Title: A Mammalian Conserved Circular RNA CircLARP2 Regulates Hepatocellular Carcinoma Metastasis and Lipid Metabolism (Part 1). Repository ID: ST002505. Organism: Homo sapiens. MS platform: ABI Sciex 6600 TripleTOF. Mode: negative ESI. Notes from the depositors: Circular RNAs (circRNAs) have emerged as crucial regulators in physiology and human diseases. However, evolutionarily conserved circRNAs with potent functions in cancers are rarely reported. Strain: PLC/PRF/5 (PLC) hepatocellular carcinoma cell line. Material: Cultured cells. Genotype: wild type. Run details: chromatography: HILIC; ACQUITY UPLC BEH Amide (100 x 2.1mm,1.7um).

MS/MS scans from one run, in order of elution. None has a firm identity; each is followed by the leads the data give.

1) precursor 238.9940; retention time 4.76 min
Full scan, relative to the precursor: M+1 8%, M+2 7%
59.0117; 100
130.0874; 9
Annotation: Likely salt cluster ion: C4H9O8PNa-. A better scan would help confirm this. Confidence 0.95.

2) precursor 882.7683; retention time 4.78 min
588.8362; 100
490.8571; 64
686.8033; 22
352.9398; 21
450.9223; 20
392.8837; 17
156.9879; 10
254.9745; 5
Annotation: Likely salt cluster ion: C12H12O24ClNa10K2-. Confidence 0.53.

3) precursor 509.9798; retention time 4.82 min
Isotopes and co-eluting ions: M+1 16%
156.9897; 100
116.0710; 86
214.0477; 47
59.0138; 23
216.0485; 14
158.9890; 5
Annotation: Small ions: 116.0710 C5H10NO2-, 59.0138 C2H3O2-. Tentative formulas, best first: C10H14N3O17P2- 0.46. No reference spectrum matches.

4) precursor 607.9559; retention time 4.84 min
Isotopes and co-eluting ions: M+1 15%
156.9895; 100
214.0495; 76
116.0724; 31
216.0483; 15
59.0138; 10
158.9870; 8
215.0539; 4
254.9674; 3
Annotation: Small ions: 116.0724 C5H10NO2-, 59.0138 C2H3O2-. No formula scored well. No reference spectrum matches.

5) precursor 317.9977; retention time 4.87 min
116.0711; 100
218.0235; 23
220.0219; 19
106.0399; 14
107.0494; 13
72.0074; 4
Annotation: Precursor loses H3PO4 to 220.0219. Small ions: 116.0711 C5H10NO2-. No formula scored well. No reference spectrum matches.

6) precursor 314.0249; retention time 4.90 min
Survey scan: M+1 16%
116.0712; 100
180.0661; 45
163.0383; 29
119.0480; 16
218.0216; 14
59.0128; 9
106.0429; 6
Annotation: Small ions: 59.0128 C2H3O2-. No formula scored well. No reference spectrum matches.

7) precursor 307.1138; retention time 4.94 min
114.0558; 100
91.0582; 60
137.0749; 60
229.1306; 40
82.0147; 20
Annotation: Tentatively benzylpenilloic acid, CC1(C)SC(CNC(=O)Cc2ccccc2)NC1C(=O)O (C15H20N2O3S, [M-H]-). A better scan would help confirm this. Confidence 0.51.
Candidates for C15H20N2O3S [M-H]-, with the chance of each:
- benzylpenilloic acid, CC1(C)SC(CNC(=O)Cc2ccccc2)NC1C(=O)O (0.51)
- none of these (0.49)

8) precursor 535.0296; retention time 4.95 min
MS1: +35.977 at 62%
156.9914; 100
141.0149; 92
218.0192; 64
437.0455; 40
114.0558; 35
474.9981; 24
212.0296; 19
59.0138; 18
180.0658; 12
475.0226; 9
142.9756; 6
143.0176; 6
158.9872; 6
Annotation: Small ions: 114.0558 C5H8NO2-, 59.0138 C2H3O2-. No formula scored well. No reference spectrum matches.

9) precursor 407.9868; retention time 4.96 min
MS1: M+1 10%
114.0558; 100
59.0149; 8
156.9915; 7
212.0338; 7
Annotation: Small ions: 114.0558 C5H8NO2-, 59.0149 C2H3O2-. Tentative formulas, best first: C12H12NO11P2- 0.11. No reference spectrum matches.

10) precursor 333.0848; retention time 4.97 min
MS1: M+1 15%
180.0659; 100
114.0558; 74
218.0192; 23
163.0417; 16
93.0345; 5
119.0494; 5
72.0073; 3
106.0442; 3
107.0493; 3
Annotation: Tentative formulas, best first: C14H13N4O6- 0.60. Top candidate: [M-H]- of C14H14N4O6. Under C14H13N4O6-: fragment formulas: 180.0659 C9H10NO3-, 119.0494 C8H7O-, 114.0558 C5H8NO2-, 93.0345 C6H5O-. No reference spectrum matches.

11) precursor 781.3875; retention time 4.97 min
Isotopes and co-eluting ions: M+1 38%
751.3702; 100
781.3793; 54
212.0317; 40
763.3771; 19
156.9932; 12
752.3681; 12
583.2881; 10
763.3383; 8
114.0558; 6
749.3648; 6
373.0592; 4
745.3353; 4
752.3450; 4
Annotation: Precursor loses H2O to 763.3771. Small ions: 114.0558 C5H8NO2-. No formula scored well. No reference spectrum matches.

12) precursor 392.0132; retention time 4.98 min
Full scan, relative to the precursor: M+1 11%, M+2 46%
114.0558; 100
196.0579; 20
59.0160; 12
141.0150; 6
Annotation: Small ions: 114.0558 C5H8NO2-. Tentative formulas, best first: C11H11N3O11P- 0.19. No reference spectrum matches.

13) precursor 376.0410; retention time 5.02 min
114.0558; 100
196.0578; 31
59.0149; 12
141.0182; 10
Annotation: Small ions: 114.0558 C5H8NO2-, 59.0149 C2H3O2-. Tentative formulas, best first: C15H10N3O9- 0.17. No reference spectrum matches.

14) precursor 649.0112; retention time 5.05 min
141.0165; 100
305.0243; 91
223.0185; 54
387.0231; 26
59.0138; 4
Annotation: Likely salt cluster ion: C14H24O18PNa6-. Confidence 0.87.

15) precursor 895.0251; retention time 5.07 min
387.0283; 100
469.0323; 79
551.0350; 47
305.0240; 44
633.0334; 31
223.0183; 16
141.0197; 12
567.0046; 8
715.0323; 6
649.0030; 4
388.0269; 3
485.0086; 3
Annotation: Likely salt cluster ion: C22H33O22Na9K-. Confidence 0.84.

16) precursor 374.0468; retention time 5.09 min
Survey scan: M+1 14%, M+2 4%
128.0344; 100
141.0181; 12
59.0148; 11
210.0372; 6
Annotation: Small ions: 59.0148 C2H3O2-. Tentative formulas, best first: C16H12N3O6S- 0.17. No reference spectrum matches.

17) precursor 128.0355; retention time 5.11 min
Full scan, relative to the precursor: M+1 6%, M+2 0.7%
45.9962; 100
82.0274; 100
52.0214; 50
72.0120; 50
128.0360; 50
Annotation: Composition C5H6NO3-; not identified further. Much of the strong signal is not assigned to this ion.

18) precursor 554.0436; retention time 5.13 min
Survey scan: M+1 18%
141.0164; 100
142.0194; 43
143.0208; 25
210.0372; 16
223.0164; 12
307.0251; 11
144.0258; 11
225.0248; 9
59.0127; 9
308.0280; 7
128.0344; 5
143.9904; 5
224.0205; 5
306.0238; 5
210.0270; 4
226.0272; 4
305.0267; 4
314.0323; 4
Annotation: Tentative formulas, best first: C13H22N3O17P2- 0.50. Top candidate: [M-H]- of C13H23N3O17P2. Under C13H22N3O17P2-: peaks explained: 210.0372 C4H8N3O7-, 128.0344 C5H6NO3-. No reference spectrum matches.

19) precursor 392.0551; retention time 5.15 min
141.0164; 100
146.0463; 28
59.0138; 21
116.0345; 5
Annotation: Small ions: 59.0138 C2H3O2-. Tentative formulas, best first: C16H14N3O7S- 0.49. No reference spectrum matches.

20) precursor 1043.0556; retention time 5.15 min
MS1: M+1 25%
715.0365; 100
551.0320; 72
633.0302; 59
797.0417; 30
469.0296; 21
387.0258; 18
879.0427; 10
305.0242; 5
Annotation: Likely salt cluster ion: C26H39O26Na12-. Confidence 0.84.

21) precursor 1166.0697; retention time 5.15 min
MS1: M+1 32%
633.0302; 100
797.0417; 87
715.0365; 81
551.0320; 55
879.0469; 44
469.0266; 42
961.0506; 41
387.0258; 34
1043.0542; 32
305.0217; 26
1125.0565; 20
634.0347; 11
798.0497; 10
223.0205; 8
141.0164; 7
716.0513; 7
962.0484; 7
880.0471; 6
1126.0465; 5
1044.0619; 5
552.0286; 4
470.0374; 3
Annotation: Reads as multiply charged ion. This ion alone may not settle the call. Confidence 0.90.

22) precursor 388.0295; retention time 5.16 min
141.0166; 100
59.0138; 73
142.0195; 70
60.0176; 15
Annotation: Small ions: 59.0138 C2H3O2-. No formula scored well. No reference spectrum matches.
